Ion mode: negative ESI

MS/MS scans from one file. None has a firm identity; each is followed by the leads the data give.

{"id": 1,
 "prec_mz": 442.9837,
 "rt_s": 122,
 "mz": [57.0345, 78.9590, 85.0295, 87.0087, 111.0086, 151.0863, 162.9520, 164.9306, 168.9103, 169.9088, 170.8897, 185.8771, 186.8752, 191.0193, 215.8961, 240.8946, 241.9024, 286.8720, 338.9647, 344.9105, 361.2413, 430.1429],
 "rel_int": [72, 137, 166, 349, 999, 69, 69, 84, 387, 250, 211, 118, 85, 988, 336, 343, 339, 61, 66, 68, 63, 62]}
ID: By mass alone: 111.0086 C5H3O3-, 87.0087 C3H3O3-, 85.0295 C4H5O2-, 57.0345 C3H5O-. No formula scored well. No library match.

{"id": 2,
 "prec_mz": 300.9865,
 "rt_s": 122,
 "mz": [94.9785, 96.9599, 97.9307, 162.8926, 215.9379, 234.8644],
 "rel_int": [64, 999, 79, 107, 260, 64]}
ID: Reads as inorganic or metal-containing ion.

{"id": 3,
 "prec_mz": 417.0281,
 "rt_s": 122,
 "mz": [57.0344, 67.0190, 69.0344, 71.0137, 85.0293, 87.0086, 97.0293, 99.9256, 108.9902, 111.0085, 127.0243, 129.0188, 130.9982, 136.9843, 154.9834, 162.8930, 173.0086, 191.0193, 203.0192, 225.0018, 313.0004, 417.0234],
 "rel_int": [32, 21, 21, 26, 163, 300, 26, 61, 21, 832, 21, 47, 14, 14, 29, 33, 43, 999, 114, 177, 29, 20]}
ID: By mass alone: 111.0085 C5H3O3-, 87.0086 C3H3O3-, 85.0293 C4H5O2-. No formula scored well. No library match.
